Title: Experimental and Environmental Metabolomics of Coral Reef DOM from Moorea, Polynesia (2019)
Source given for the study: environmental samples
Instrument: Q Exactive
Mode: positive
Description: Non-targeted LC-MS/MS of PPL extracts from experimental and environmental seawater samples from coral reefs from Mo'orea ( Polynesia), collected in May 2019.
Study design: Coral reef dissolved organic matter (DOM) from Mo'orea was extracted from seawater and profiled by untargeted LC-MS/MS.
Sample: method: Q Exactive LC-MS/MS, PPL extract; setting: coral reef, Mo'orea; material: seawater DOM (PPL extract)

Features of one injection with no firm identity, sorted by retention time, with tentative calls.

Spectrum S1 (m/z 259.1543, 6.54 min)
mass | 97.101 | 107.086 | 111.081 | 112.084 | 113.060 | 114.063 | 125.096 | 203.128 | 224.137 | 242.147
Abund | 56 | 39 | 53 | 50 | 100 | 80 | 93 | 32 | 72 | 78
Precursor loses C6H10O5 to 97.101. Ion C13H23O5+, likely [M+H]+ of C13H22O5; structure open. (p = 0.77).
Ranked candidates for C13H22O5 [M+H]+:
0.07 O=C(O)CCCCCCCC(=O)OCC=CCO (in silico)
0.05 10-(oxiran-2-ylmethoxy)-10-oxodecanoic acid, O=C(O)CCCCCCCCC(=O)OCC1CO1
0.88 not listed

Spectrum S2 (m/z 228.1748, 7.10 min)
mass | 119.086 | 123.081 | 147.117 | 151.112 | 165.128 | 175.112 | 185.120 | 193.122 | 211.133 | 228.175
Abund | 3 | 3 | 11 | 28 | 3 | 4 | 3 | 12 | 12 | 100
By mass alone: 147.117 C11H15+, 119.086 C9H11+.

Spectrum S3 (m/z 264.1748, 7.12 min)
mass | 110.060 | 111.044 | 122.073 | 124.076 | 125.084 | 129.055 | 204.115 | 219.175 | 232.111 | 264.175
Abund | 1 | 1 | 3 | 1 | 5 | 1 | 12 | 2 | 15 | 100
The ion is C19H22N+. This scan alone may not settle the call.

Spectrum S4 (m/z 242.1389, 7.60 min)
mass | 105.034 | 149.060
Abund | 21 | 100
Tentatively 2-(2-methoxyethoxy)ethyl benzoate, COCCOCCOC(=O)c1ccccc1 (C12H16O4, [M+NH4]+). Likely class: Benzene and substituted derivatives. (p = 0.69).
Ranked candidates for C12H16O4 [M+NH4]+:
0.69 2-(2-methoxyethoxy)ethyl benzoate, COCCOCCOC(=O)c1ccccc1
0.31 not listed

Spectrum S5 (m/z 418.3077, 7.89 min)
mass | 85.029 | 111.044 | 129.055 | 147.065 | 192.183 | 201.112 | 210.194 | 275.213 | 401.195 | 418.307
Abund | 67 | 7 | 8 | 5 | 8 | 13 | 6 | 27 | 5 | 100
By mass alone: 129.055 C6H9O3+, 111.044 C6H7O2+, 85.029 C4H5O2+. Formula candidates: C22H45NO4P+ (83% of fragment height).

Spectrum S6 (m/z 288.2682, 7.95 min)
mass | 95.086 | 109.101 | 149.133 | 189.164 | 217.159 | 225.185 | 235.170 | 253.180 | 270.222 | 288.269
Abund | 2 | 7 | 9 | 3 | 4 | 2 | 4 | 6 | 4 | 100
Best ion formula, uncertain: C20H34N+. (p = 0.72)

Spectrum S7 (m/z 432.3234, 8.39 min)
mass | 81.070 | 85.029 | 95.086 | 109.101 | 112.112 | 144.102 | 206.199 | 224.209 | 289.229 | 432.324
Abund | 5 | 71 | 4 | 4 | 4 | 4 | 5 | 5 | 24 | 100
By mass alone: 112.112 C7H14N+, 85.029 C4H5O2+, 81.070 C6H9+. Formula candidates: C25H42N3O3+ (72% of fragment height).

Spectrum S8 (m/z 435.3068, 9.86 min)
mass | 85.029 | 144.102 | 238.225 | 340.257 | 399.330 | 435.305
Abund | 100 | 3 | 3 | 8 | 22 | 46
A weak lead: CAR 14:1;O3, C21H39NO7, [M+NH4]+. (p = 0.62)

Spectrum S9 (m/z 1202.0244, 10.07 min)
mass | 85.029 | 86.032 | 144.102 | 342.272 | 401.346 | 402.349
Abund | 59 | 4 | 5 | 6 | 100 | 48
By mass alone: 144.102 C7H14NO2+, 85.029 C4H5O2+.

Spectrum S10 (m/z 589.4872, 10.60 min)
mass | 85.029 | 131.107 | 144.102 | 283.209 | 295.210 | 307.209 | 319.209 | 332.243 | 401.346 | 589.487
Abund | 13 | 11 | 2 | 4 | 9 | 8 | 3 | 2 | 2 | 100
By mass alone: 144.102 C7H14NO2+, 131.107 C7H15O2+, 85.029 C4H5O2+.

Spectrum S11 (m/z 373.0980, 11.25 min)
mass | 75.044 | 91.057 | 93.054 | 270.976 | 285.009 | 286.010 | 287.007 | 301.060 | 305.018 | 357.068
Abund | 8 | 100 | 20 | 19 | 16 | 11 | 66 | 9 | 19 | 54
By mass alone: 93.054 C3H9O3+, 75.044 C3H7O2+.

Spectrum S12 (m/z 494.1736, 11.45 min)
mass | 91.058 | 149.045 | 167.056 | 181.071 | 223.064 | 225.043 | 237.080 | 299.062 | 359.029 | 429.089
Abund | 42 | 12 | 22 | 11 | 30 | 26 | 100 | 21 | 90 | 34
Reads as siloxane background ion. (p = 0.95)

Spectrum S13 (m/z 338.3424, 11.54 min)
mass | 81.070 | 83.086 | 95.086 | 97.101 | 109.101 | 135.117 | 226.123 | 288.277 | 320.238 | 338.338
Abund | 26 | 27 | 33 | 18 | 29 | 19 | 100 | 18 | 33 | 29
Fragments: 135.117 C10H15+, 109.101 C8H13+, 97.101 C7H13+, 95.086 C7H11+, 83.086 C6H11+, 81.070 C6H9+. The ion is C22H44NO+. (p = 0.93)

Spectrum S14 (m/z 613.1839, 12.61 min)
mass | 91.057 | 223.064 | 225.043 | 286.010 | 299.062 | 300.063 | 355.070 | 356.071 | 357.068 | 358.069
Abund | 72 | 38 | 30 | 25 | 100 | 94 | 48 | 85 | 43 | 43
No confident match or formula.
